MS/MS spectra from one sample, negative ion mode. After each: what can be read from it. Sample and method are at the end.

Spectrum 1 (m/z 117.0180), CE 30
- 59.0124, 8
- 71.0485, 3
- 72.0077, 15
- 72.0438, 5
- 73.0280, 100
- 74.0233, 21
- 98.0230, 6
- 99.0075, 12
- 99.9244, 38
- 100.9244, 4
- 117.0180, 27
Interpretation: Precursor loses CO2 to 73.0280. Low-mass fragments fit 73.0280 C3H5O2-, 72.0077 C2H2NO2-, 59.0124 C2H3O2-. The spectrum may be mixed. Retention time: 482 s.

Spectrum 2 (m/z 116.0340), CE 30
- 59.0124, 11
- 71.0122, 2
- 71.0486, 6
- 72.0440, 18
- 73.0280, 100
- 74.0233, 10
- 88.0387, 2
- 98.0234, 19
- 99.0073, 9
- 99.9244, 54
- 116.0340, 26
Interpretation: Precursor loses HNCO to 73.0280. Low-mass fragments fit 74.0233 C2H4NO2-, 73.0280 C3H5O2-, 72.0440 C3H6NO-, 59.0124 C2H3O2-. The spectrum may be mixed. Retention time: 483 s.

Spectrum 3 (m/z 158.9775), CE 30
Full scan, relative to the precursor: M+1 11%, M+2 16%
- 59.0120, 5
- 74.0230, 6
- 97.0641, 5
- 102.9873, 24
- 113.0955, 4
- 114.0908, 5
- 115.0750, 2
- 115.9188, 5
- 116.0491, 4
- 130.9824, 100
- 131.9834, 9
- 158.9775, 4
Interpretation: Reads as magnesium adduct ion (MgC3H3O6-). This scan alone may not settle the call. Retention time: 483 s.

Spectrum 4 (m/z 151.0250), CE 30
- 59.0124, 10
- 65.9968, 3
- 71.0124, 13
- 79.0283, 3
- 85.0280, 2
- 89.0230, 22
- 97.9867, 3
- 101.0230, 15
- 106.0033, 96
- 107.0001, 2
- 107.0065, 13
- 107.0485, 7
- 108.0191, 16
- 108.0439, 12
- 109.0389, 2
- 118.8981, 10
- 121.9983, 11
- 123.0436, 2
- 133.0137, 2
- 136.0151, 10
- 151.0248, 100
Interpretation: Precursor loses CH3NO to 106.0033. Tentative formulas, best first: C5H3N4O2- (71% of fragment height). Under C5H3N4O2-: peaks explained: 121.9983 C4N3O2-, 108.0191 C4H2N3O-, 106.0033 C4N3O-. The spectrum may be mixed. Retention time: 490 s.

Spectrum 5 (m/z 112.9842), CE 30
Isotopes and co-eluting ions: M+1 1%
- 68.9942, 100 CF3- (loss of CO2)
- 69.0331, 6
- 85.0026, 3
- 85.0281, 8
- 112.9844, 7 precursor
Interpretation: Likely Trifluoroacetic acid, O=C(O)C(F)(F)F (C2HF3O2, [M-H]-). Class: Carboxylic acids and derivatives. Retention time: 483 s.
Structure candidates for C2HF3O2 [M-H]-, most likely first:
  Trifluoroacetic acid, O=C(O)C(F)(F)F: 0.81
  none of these: 0.19

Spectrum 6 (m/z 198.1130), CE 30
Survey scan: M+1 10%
- 72.0074, 4 C2H2NO2-
- 74.0233, 100 C2H4NO2-
- 125.0152, 3
- 181.0052, 12
- 198.1132, 16 precursor
Interpretation: Ion C10H16NO3-, likely [M-H]- of C10H17NO3; structure open. Retention time: 482 s.

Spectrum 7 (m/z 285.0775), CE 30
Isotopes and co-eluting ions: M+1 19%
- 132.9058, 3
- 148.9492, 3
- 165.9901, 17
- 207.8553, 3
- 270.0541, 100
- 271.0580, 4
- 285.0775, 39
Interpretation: Reads as iron adduct ion (FeC13H20NONa-). Retention time: 486 s.

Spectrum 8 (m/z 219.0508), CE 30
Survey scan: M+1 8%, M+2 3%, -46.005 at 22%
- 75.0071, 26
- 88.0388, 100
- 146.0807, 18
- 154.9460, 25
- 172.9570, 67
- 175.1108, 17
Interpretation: Low-mass fragments fit 88.0388 C3H6NO2-, 75.0071 C2H3O3-. Retention time: 495 s.

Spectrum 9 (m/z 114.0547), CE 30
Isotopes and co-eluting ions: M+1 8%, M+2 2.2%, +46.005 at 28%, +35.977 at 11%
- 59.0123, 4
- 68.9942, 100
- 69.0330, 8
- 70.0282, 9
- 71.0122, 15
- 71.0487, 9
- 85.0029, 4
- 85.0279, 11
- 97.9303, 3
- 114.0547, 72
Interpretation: Ion C5H8NO2-, likely [M-H]- of C5H9NO2; structure open. Much of the strong signal is not assigned to this ion. Retention time: 491 s.

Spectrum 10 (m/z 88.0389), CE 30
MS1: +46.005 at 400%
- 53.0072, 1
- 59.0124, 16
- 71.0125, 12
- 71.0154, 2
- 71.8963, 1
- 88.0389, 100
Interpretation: Precursor loses NH3 to 71.0125. Tentative formulas, best first: C3H6NO2- (68% of fragment height). The first would be C3H7NO2 as [M-H]-. Under C3H6NO2-: assigned ions: 71.0125 C3H3O2-, 59.0124 C2H3O2-. Retention time: 496 s.

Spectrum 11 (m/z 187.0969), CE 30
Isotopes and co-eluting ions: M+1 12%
- 52.9841, 3
- 59.0123, 3
- 61.9867, 3
- 62.9672, 3
- 75.0861, 3
- 76.0593, 3
- 99.9247, 27
- 100.9237, 4
- 112.9571, 3
- 115.0750, 5 C6H11O2- (loss of C3H4O2)
- 117.9270, 3
- 125.0958, 100 C8H13O- (loss of CH2O3)
- 130.0863, 4
- 187.0966, 90 precursor
Interpretation: Tentatively Azelaic acid, O=C(O)CCCCCCCC(=O)O (C9H16O4, [M-H]-). Class: Fatty Acyls. Retention time: 487 s.
Structure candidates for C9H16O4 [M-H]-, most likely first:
  Azelaic acid, O=C(O)CCCCCCCC(=O)O: 0.53
  3-ethylheptanedioic acid, CCC(CCCC(=O)O)CC(=O)O: 0.06
  3,4-dimethylheptanedioic acid, CC(CCC(=O)O)C(C)CC(=O)O: 0.05
  none of these: 0.36

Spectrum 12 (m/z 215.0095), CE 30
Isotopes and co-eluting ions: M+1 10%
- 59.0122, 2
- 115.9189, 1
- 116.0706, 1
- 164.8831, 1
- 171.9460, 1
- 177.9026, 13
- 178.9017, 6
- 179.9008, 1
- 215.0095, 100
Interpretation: Likely inorganic or metal-containing ion. Retention time: 486 s.

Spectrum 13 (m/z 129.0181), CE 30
- 55.0172, 16 C3H3O- (loss of C2H2O3)
- 57.0330, 14 C3H5O- (loss of C2O3)
- 59.0121, 5 C2H3O2- (loss of C3H2O2)
- 61.9869, 31
- 71.0125, 4 C3H3O2- (loss of C2H2O2)
- 82.0283, 8
- 84.0444, 11
- 85.0281, 92 C4H5O2- (loss of CO2)
- 85.0644, 5
- 86.0595, 17
- 88.0390, 100
- 101.0232, 43 C4H5O3- (loss of CO)
- 112.0391, 9
- 129.0184, 60 precursor
Interpretation: Tentative composition C5H5O4-. Possibly formed in the source. The spectrum may be mixed. Retention time: 484 s.

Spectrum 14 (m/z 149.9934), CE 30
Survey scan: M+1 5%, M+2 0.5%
- 59.0121, 4
- 71.0121, 3
- 89.0226, 4
- 97.9867, 4
- 106.0033, 87 C4N3O- (loss of CO2)
- 108.0189, 4
- 118.8983, 4
- 121.9983, 10 C4N3O2- (loss of CO)
- 134.0220, 4
- 149.9933, 100 precursor
Interpretation: Ion C5N3O3-, likely [M-H]- of C5HN3O3; structure open. Retention time: 484 s.
Structure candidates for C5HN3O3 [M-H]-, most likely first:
  [1,3]oxazolo[5,4-d]pyrimidine-2,5-dione, O=C1N=CC2=NC(=O)OC2=N1: 0.06
  [1,2]oxazolo[3,4-d]pyridazine-3,7-dione, O=C1N=NC=C2C(=O)ON=C12: 0.05
  none of these: 0.89

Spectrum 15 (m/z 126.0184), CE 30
- 53.0014, 9 C3HO- (loss of C2H3NO2)
- 55.0283, 5
- 58.0282, 4
- 81.0328, 10
- 83.0485, 8
- 98.0229, 32 C4H4NO2- (loss of CO)
- 100.8963, 5
- 126.0181, 100 precursor
Interpretation: Ion C5H4NO3-, likely [M-H]- of C5H5NO3; structure open. The spectrum may be mixed. Retention time: 485 s.

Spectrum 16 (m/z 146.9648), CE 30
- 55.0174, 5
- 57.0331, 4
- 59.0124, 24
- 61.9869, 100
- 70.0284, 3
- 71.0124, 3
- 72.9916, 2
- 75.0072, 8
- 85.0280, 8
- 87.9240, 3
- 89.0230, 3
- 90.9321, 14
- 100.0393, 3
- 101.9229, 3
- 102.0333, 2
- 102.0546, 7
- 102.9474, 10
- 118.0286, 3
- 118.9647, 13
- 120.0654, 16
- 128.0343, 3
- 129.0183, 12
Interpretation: Unknown. The spectrum may be mixed. Retention time: 489 s.

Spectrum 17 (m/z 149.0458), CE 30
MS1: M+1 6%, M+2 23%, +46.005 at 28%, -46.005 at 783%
- 90.9319, 3
- 97.9868, 5
- 106.0034, 100 C4N3O- (loss of C2H5N)
- 120.0652, 5
- 120.9536, 4
- 121.0279, 4
- 121.9983, 16
- 134.0220, 7
- 149.0458, 77 precursor
Interpretation: Tentative composition C6H5N4O-. Retention time: 489 s.

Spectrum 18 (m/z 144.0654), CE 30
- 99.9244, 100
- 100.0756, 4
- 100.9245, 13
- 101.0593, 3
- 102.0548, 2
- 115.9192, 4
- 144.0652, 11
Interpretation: Composition C6H10NO3-; not identified further. Much of the strong signal is not assigned to this ion. The spectrum may be mixed. Retention time: 490 s.

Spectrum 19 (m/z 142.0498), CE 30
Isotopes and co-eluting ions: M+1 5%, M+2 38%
- 71.0123, 3 C3H3O2- (loss of C3H5NO)
- 71.0485, 2 C4H7O- (loss of C2HNO2)
- 83.1078, 2
- 85.0280, 4 C4H5O2- (loss of C2H3NO)
- 95.9758, 2
- 97.0277, 3 C5H5O2- (loss of CH3NO)
- 97.9298, 25
- 98.0231, 13 C4H4NO2- (loss of C2H4O)
- 98.0595, 5 C5H8NO- (loss of CO2)
- 99.0436, 4 C5H7O2- (loss of HNCO)
- 99.9243, 5
- 100.0388, 13 C4H6NO2- (loss of C2H2O)
- 114.0547, 3 C5H8NO2- (loss of CO)
- 142.0499, 100 precursor
Interpretation: Ion C6H8NO3-, likely [M-H]- of C6H9NO3; structure open. Retention time: 489 s.

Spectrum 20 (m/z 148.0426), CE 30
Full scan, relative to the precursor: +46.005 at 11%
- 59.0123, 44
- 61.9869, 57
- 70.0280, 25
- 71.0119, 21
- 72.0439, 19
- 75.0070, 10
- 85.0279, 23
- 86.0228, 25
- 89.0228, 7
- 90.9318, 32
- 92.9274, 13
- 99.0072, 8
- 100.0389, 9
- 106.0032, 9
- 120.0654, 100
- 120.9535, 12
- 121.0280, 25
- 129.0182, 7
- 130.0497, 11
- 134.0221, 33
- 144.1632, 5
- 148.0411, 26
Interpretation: Low-mass fragments fit 86.0228 C3H4NO2-, 72.0439 C3H6NO-, 71.0119 C3H3O2-, 70.0280 C3H4NO-, 59.0123 C2H3O2-. Retention time: 486 s.

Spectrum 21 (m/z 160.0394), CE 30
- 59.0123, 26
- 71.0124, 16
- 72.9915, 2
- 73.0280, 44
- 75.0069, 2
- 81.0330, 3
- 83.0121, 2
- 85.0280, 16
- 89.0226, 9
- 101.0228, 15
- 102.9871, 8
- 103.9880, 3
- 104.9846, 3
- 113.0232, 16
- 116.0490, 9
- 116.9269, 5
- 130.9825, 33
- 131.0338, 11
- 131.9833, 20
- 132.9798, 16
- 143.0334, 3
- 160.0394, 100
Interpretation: Precursor loses CO2 to 116.0490. Retention time: 485 s.

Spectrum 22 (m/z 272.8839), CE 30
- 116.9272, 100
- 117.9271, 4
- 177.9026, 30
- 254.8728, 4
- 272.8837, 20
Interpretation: Likely inorganic or metal-containing ion. Retention time: 484 s.

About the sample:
Species: Mus musculus
MS platform: Thermo Q Exactive Orbitrap
Material: kidney
Method: negative mode
Strain: C57BL/6
Treatment: sham surgery
Time: day 21 after surgery
Project: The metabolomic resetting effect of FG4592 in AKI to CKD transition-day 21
